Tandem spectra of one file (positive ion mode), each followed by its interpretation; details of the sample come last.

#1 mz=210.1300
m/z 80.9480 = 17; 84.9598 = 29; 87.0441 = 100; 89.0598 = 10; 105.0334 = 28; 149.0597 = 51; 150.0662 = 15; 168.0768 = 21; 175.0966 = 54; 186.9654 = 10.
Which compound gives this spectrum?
Unassigned. RT = 87 s

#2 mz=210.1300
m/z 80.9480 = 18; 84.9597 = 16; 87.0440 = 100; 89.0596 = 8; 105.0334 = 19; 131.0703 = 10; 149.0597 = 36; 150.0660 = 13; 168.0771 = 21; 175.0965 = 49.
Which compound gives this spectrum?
Not annotated. RT = 119 s

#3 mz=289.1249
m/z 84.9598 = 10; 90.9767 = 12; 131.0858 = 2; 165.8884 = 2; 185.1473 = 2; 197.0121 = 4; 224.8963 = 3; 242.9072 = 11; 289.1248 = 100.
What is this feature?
Reads as inorganic or metal-containing ion. A better scan would help confirm this. Confidence 0.78. RT = 123 s

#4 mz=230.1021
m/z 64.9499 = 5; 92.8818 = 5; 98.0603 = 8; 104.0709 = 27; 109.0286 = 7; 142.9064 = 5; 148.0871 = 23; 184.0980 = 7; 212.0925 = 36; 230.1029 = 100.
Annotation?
Ion formula C10H16NO5+; adduct and structure open. A better scan would help confirm this. Confidence 0.97. RT = 173 s.
Peaks: 230.1029 C10H16NO5+ precursor; 212.0925 C10H14NO4+ (H2O lost); 109.0286 C6H5O2+ (C4H11NO3 lost); 104.0709 C4H10NO2+ (C6H6O3 lost); 98.0603 C5H8NO+ (C5H8O4 lost)

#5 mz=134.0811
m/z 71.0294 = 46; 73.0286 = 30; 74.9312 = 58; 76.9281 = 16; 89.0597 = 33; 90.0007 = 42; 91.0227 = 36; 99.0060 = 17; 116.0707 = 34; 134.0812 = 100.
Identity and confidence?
Ion formula C5H12NO3+; adduct and structure open. RT = 185 s

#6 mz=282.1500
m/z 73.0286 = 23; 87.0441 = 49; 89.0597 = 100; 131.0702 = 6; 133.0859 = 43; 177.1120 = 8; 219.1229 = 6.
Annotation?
Fragments with one fitting formula: 131.0702 C6H11O3+, 89.0597 C4H9O2+, 87.0441 C4H7O2+, 73.0286 C3H5O2+. RT = 194 s

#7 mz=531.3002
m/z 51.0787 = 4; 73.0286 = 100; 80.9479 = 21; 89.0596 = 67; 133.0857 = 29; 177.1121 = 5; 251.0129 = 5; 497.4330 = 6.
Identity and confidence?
Tentative composition C23H47O13+. Confidence 0.70. RT = 268 s.
Peaks: 177.1121 C8H17O4+; 89.0596 C4H9O2+; 73.0286 C3H5O2+
Structure candidates for C23H46O13 [M+H]+, most likely first: O=C(O)CCOCCOCCOCCOCCOCCOCCOCCOCCOCCOCCO 11%; O=COCCOCCOCCOCCOCCOCCOCCOCCOCCOCCOCCO (in silico) 7%; COC(=O)COCCOCCOCCOCCOCCOCCOCCOCCOCCOCCO 6%; not listed 76%

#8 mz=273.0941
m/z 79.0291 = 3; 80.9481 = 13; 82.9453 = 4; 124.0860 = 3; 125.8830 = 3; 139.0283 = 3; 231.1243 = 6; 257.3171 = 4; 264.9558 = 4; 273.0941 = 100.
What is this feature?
Fragments with one fitting formula: 79.0291 C4H3N2+. RT = 286 s

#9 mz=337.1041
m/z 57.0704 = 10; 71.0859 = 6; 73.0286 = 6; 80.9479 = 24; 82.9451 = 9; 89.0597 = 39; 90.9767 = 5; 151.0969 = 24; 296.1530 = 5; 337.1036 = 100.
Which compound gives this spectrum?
Tentative composition C18H18NaO5+. Possibly formed in the source. RT = 295 s

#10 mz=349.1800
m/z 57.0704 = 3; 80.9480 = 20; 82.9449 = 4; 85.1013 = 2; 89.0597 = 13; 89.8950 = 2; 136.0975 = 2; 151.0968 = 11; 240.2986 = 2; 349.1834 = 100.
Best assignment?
Fragments with one fitting formula: 136.0975 C5H14NO3+, 89.0597 C4H9O2+, 85.1013 C6H13+, 57.0704 C4H9+. RT = 307 s

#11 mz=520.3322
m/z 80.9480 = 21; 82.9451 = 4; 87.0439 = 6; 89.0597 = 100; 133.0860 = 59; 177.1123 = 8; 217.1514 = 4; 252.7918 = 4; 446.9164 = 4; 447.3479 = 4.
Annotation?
[M+NH4]+ of C22H46O12; probably undecaethylene glycol, OCCOCCOCCOCCOCCOCCOCCOCCOCCOCCOCCO or a near isomer. Likely class: Organooxygen compounds. Confidence 0.87. RT = 309 s.
Peaks: 177.1123 C8H17O4+; 89.0597 C4H9O2+; 87.0439 C4H7O2+
Structure candidates for C22H46O12 [M+NH4]+, most likely first: undecaethylene glycol, OCCOCCOCCOCCOCCOCCOCCOCCOCCOCCOCCO 39%; not listed 61%

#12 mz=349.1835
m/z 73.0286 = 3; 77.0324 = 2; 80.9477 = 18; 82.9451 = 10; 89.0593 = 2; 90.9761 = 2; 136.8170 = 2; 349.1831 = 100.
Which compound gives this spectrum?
Ion formula C14H30NaO8+; adduct and structure open. Another ion of the same compound would help confirm this. RT = 326 s

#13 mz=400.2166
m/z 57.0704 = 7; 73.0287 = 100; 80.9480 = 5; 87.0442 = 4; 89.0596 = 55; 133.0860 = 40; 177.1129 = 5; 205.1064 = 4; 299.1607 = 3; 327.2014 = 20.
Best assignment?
Tentative composition C16H34NO10+. Confidence 0.65. RT = 360 s.
Peaks: 327.2014 C14H31O8+ (C2H3NO2 lost); 177.1129 C8H17O4+; 89.0596 C4H9O2+; 87.0442 C4H7O2+; 73.0287 C3H5O2+; 57.0704 C4H9+
Structure candidates for C16H30O10 [M+NH4]+, most likely first: O=C(O)CCOCCOCCOCCOCCOCCOCCC(=O)O 38%; O=COCCOCCOCCOCCOCCOCCOCCOC=O (in silico) 3%; not listed 59%

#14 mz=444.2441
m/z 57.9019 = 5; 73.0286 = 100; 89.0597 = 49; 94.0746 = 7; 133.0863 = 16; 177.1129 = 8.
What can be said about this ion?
Ion C18H38NO11+, likely [M+NH4]+ of C18H34O11; structure open. Likely class: Carboxylic acids and derivatives. Confidence 0.81. RT = 400 s.
Peaks: 177.1129 C8H17O4+; 89.0597 C4H9O2+; 73.0286 C3H5O2+
Structure candidates for C18H34O11 [M+NH4]+, most likely first: O=C(O)CCOCCOCCOCCOCCOCCOCCOCCC(=O)O 15%; O=COCCOCCOCCOCCOCCOCCOCCOCCOC=O (in silico) 14%; not listed 71%

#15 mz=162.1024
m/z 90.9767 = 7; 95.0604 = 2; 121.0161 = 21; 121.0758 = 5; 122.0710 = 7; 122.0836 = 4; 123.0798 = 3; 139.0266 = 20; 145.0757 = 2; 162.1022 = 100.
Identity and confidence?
Tentative composition C9H12N3+. The call may need more than this one scan. RT = 449 s

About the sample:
MS platform: Q Exactive
Run type: blank
Method: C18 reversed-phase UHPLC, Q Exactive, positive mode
Study: EMP 500 Metabolomics
